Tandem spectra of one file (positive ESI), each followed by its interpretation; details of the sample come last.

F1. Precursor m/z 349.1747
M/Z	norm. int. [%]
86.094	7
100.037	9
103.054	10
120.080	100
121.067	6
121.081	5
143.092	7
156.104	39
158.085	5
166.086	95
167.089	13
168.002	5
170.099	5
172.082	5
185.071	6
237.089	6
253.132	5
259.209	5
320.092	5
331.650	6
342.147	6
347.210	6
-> C18H25N2O5+; most likely C18H24N2O5 as [M+H]+. No structure assigned. Observed at 3.1 min.
Candidates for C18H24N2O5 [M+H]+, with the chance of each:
  CC(C)CC(NC(=O)CC=O)C(=O)NC(Cc1ccccc1)C(=O)O (0.14)
  CC(C)CC(=O)C(=O)NC(C)C(=O)NC(Cc1ccccc1)C(=O)O (in silico) (0.03)
  none of these (0.83)
Peak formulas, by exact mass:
  103.054 = C8H7+
  120.080 = C8H10N+
  166.086 = C9H12NO2+ loss of C9H13NO3
  185.071 = C11H9N2O+ loss of C7H16O4
  237.089 = C16H13O2+ loss of C2H12N2O3
  253.132 = C16H17N2O+ loss of C2H8O4

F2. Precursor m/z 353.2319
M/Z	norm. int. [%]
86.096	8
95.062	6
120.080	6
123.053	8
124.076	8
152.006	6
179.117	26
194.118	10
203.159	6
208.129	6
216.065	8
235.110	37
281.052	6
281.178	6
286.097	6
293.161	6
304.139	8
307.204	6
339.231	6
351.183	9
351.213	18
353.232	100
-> Fragments with one fitting formula: 120.080 C8H10N+, 86.096 C5H12N+. Observed at 3.2 min.

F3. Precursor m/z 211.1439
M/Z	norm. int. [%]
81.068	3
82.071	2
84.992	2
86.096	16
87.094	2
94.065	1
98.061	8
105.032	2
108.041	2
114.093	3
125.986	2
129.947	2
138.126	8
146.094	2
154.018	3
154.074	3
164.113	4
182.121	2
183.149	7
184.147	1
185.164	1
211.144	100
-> Tentatively Cyclo(proline-leucine), CC(C)CC1NC(=O)C2CCCN2C1=O or a related isomer (C11H18N2O2, [M+H]+). Likely class: Carboxylic acids and derivatives. Observed at 3.1 min.
Candidates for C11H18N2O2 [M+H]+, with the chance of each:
  Cyclo(proline-leucine), CC(C)CC1NC(=O)C2CCCN2C1=O (0.58)
  CCCCC1NC(=O)C2CCCN2C1=O (0.04)
  none of these (0.38)
Peak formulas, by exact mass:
  86.096 = C5H12N+ loss of C6H7NO2
  94.065 = C6H8N+ loss of C5H11NO2
  98.061 = C5H8NO+ loss of C6H11NO
  105.032 = C7H5O+ loss of C4H14N2O
  138.126 = C9H16N+ loss of C2H3NO2
  154.074 = C7H10N2O2+•
  183.149 = C10H19N2O+ loss of CO
  211.144 = C11H19N2O2+ precursor

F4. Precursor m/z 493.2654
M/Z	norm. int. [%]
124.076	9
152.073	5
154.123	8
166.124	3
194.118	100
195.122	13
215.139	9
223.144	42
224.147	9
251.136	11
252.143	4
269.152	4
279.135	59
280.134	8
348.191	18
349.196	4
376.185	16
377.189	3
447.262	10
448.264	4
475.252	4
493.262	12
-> C24H37N4O7+; most likely C24H36N4O7 as [M+H]+. No structure assigned. Observed at 3.1 min.
Peak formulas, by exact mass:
  124.076 = C7H10NO+
  154.123 = C9H16NO+
  194.118 = C11H16NO2+
  215.139 = C10H19N2O3+
  223.144 = C12H19N2O2+
  279.135 = C14H19N2O4+
  348.191 = C18H26N3O4+ loss of C6H11NO3
  376.185 = C19H26N3O5+ loss of C5H11NO2
  447.262 = C23H35N4O5+ loss of CH2O2
  493.262 = C24H37N4O7+ precursor

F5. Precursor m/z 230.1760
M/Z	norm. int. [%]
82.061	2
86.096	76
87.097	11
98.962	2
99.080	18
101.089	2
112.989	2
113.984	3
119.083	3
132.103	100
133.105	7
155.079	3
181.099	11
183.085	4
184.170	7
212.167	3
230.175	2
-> C12H24NO3+; most likely C12H23NO3 as [M+H]+. No structure assigned. A better scan would help confirm this. Observed at 3.2 min.
Peak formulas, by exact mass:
  86.096 = C5H12N+ loss of C7H12O3
  99.080 = C6H11O+ loss of C6H13NO2
  132.103 = C6H14NO2+ loss of C6H10O
  184.170 = C11H22NO+ loss of CH2O2
  230.175 = C12H24NO3+ precursor

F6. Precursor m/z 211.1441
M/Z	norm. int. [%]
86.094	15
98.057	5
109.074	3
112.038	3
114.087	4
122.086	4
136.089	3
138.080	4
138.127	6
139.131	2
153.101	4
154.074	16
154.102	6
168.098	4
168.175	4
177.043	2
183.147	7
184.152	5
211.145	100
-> The ion is C11H19N2O2+. A better scan would help confirm this. Observed at 3.1 min.

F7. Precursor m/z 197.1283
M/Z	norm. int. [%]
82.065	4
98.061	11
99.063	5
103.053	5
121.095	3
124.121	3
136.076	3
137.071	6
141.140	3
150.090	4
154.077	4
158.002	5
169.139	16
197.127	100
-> Tentative composition C10H17N2O2+. Observed at 3.1 min.

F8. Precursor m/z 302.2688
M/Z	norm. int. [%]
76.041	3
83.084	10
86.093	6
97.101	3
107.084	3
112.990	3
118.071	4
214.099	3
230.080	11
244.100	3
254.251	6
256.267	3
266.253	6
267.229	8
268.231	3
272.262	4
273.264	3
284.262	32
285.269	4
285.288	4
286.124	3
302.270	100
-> Tentative composition C17H36NO3+. Observed at 3.1 min.

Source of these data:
Organism listed for the study: Homo sapiens
Mass spectrometer: maXis
Sample: strain: Bacteroides sp. 2 1 16; extract: SPE, 100% methanol elution; medium: tryptic soy broth; method: C18 reverse phase, positive ESI, maXis Impact HD; material: culture supernatant; setting: anaerobic
Title: HMP cultures full set
Accession: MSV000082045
